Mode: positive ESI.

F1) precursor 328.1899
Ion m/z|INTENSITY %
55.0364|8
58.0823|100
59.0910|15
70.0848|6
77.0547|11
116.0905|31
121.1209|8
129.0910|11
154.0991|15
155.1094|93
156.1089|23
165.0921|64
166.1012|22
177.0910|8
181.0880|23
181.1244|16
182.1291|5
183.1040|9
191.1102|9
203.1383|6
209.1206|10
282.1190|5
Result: Ion formula probably C20H26NO3+. This scan alone may not settle the call. Some main peaks are unassigned, so the spectrum may be mixed. Elutes at 126 s.

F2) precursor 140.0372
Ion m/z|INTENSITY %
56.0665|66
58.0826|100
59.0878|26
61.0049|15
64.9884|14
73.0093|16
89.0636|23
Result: Ion formula probably C3H10NO3S+. Some main peaks are unassigned, so the spectrum may be mixed. Elutes at 123 s.

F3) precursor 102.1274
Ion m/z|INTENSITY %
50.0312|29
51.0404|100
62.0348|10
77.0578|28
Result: Ion formula probably C6H16N+. Some main peaks are unassigned, so the spectrum may be mixed. Elutes at 113 s.

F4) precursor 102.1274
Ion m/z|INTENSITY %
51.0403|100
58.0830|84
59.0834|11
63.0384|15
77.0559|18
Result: Ion formula probably C6H16N+. Some main peaks are unassigned, so the spectrum may be mixed. Elutes at 116 s.

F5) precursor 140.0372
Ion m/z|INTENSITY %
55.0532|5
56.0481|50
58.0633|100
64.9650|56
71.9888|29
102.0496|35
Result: Ion formula probably C3H10NO3S+. This scan alone may not settle the call. Some main peaks are unassigned, so the spectrum may be mixed. Elutes at 124 s.

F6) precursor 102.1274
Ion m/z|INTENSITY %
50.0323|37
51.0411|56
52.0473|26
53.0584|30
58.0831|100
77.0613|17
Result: Ion formula probably C6H16N+. Some main peaks are unassigned, so the spectrum may be mixed. Elutes at 120 s.

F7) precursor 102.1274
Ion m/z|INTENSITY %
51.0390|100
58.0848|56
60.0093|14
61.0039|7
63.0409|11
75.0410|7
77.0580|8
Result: Ion formula probably C6H16N+. Some main peaks are unassigned, so the spectrum may be mixed. Elutes at 118 s.

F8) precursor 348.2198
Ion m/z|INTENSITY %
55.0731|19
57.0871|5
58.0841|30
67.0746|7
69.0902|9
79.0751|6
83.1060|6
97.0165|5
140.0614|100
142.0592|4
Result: Ion formula C17H34NO4S+; adduct and structure open. This scan alone may not settle the call. Elutes at 123 s.

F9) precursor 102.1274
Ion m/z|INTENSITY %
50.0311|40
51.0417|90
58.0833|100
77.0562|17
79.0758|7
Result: Ion formula probably C6H16N+. Some main peaks are unassigned, so the spectrum may be mixed. Elutes at 121 s.

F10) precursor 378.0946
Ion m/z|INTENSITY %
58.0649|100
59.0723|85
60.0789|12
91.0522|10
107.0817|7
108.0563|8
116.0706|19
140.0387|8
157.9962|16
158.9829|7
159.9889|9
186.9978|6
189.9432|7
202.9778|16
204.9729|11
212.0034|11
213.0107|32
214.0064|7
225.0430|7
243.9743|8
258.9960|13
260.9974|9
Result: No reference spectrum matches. Formula: undetermined. Low-mass fragments fit 116.0706 C5H10NO2+, 58.0649 C3H8N+. Elutes at 132 s.

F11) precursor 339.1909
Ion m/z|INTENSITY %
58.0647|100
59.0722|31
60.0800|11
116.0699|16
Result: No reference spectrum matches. Formula candidates: C17H27N2O5+ (75% of fragment height). Low-mass fragments fit 116.0699 C5H10NO2+, 60.0800 C3H10N+, 58.0647 C3H8N+. Elutes at 124 s.

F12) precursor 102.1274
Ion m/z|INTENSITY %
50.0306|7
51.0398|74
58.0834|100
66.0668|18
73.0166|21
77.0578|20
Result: Ion formula probably C6H16N+. Some main peaks are unassigned, so the spectrum may be mixed. Elutes at 127 s.

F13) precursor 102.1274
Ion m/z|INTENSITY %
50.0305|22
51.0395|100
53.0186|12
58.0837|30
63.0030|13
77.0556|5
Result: Ion formula probably C6H16N+. Some main peaks are unassigned, so the spectrum may be mixed. Elutes at 111 s.

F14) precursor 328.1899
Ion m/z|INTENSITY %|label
58.0651|100|C3H8N+
59.0718|29|
60.0788|5|
61.0830|6|
77.0378|8|C6H5+
102.0441|6|
116.0686|9|
127.0500|8|
153.0699|15|C12H9+
154.0768|10|
155.0858|51|C12H11+
156.0854|8|
165.0693|52|C13H9+
166.0719|9|
167.0724|7|
179.0839|5|C14H11+
181.0645|14|C13H9O+
181.1010|10|C14H13+
183.0803|8|C13H11O+
191.0832|16|
194.0711|6|
209.0965|16|C15H13O+
Result: Ion formula probably C20H26NO3+. Elutes at 125 s.

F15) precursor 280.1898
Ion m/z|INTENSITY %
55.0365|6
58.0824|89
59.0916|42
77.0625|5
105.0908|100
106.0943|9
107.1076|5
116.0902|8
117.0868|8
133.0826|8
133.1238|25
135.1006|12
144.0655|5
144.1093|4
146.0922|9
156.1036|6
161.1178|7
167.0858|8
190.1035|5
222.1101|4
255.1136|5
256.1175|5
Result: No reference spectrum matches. Formula: undetermined. Low-mass fragments fit 135.1006 C6H15O3+, 105.0908 C5H13O2+. Elutes at 111 s.

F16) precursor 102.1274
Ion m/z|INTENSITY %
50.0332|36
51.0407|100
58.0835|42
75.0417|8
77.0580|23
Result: Ion formula probably C6H16N+. Some main peaks are unassigned, so the spectrum may be mixed. Elutes at 115 s.

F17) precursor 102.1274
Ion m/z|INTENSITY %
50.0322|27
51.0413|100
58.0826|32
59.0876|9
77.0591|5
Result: Ion formula probably C6H16N+. Some main peaks are unassigned, so the spectrum may be mixed. Elutes at 114 s.

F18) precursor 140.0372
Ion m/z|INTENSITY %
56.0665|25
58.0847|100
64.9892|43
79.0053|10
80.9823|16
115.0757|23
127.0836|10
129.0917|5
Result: Ion formula C3H10NO3S+; adduct and structure open. This scan alone may not settle the call. Some main peaks are unassigned, so the spectrum may be mixed. Elutes at 123 s.

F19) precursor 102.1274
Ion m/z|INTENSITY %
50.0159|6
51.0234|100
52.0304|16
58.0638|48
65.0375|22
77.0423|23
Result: Ion C6H16N+, likely [M+H]+ of C6H15N; structure open. Elutes at 130 s.

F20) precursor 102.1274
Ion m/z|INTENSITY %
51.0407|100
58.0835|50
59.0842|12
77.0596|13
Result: Ion formula probably C6H16N+. Some main peaks are unassigned, so the spectrum may be mixed. Elutes at 116 s.

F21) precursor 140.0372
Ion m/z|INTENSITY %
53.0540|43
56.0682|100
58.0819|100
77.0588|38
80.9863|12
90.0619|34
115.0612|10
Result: Ion formula C3H10NO3S+; adduct and structure open. This scan alone may not settle the call. Some main peaks are unassigned, so the spectrum may be mixed. Elutes at 124 s.

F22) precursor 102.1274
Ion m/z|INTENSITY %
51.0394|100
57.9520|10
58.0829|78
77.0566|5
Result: Ion formula probably C6H16N+. Some main peaks are unassigned, so the spectrum may be mixed. Elutes at 115 s.

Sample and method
Study organism: Marine sponges, algae and tunicates
Study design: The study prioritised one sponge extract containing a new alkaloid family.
Extract: n-BuOH partition of EtOH extract
Method: UPLC-QTOF MS/MS, Agilent 6545
Material: marine sponge n-BuOH extract
Project: Marine Specimens Lab
